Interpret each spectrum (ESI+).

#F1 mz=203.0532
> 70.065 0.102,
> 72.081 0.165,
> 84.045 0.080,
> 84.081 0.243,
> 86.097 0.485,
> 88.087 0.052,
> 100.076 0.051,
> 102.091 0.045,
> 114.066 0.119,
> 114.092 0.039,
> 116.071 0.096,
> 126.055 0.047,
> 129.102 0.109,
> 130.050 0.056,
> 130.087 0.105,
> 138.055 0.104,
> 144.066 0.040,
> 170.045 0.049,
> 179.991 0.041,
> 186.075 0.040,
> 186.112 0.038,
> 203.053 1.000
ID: By mass alone: 130.050 C5H8NO3+, 84.045 C4H6NO+. Observed at 0.3 min.

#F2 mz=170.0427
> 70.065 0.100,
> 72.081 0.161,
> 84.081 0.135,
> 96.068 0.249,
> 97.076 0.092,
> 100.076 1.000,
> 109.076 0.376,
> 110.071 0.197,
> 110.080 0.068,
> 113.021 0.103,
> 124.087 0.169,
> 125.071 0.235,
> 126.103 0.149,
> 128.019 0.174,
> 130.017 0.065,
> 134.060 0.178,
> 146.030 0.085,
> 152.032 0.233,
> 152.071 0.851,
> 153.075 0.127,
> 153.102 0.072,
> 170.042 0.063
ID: Ion formula probably C5H9NNaO4+. A better scan would help confirm this. Some main peaks are unassigned, so the spectrum may be mixed. Observed at 0.3 min.

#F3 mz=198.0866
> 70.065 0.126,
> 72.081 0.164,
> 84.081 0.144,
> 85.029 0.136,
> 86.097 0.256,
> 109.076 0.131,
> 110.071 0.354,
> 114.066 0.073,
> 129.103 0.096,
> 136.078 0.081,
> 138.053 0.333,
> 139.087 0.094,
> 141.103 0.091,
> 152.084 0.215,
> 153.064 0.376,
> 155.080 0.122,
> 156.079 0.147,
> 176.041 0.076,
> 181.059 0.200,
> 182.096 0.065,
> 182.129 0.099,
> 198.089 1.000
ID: By mass alone: 109.076 C6H9N2+, 85.029 C4H5O2+, 84.081 C5H10N+, 72.081 C4H10N+, 70.065 C4H8N+. Observed at 0.3 min.

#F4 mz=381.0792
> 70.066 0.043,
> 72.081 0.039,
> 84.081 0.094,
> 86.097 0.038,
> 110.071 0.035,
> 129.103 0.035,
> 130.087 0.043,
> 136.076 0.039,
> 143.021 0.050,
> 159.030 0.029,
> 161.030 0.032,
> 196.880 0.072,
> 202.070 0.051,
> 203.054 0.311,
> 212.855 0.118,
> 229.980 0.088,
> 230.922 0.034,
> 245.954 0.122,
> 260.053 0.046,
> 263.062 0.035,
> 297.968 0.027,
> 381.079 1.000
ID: By mass alone: 86.097 C5H12N+, 84.081 C5H10N+, 72.081 C4H10N+, 70.066 C4H8N+. Observed at 0.3 min.

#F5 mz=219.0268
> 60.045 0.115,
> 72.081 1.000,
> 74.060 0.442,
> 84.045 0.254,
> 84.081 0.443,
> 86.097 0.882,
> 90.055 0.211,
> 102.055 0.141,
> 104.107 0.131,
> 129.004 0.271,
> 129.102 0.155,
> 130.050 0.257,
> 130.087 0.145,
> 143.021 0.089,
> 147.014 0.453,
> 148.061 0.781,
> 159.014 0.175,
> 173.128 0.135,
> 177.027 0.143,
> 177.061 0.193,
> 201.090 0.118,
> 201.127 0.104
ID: By mass alone: 130.050 C5H8NO3+, 102.055 C4H8NO2+, 90.055 C3H8NO2+, 84.045 C4H6NO+, 74.060 C3H8NO+, 60.045 C2H6NO+. Observed at 0.3 min.

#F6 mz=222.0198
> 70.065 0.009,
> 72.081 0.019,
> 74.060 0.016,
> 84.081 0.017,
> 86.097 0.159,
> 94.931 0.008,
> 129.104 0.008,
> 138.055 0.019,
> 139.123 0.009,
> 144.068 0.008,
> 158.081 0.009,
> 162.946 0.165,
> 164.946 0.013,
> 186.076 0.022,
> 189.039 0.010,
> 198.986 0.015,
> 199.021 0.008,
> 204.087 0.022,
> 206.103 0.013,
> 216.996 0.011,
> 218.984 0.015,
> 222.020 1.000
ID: Ion formula probably C5H13KNO4S+. Observed at 0.3 min.
Fragment ions: 70.065 = C4H8N+ | 72.081 = C4H10N+ | 74.060 = C3H8NO+ | 84.081 = C5H10N+ | 86.097 = C5H12N+ | 162.946 = C2H4KO4S+ loss of C3H9N | 222.020 = C5H13KNO4S+ precursor
Structure candidates for C5H13NO4S [M+K]+, most likely first: choline sulfate, C[N+](C)(C)CCOS(=O)(=O)[O-] (0.47) | not listed (0.53)

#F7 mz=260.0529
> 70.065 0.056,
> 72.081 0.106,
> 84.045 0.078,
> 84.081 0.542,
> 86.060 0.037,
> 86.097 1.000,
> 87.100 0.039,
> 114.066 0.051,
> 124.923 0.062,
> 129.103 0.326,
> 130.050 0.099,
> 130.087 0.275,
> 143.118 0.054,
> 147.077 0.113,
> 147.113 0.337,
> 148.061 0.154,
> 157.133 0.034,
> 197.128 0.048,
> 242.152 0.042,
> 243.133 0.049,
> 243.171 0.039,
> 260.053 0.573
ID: Ion C8H15KNO6+, likely [M+K]+ of C8H15NO6; structure open. Another ion of the same compound would help confirm this. Observed at 0.3 min.
Fragment ions: 70.065 = C4H8N+ | 72.081 = C4H10N+ | 84.045 = C4H6NO+ | 84.081 = C5H10N+ | 86.097 = C5H12N+ | 130.050 = C5H8NO3+ | 130.087 = C6H12NO2+ | 148.061 = C5H10NO4+ | 260.053 = C8H15KNO6+ precursor

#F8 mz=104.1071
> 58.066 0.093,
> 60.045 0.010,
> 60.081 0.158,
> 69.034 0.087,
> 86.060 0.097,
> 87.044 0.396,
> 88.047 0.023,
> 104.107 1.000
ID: The ion is C5H14NO+. Observed at 0.3 min.

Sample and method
Organism or sample type: Mus musculus
Mass spectrometer: Q-Exactive
Preparation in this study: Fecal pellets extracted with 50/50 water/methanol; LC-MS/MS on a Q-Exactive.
Run details: medium: high-fat diet; dose: 8 weeks; cage: 3; treatment: room air control; genotype: LDLR knockout; material: feces; extract: 50/50 water/methanol; time: collection 1; latitude and longitude as deposited: 32.84 N, 117.26 W; setting: On counter
Project: Mouse Fecal Metabolites
Repository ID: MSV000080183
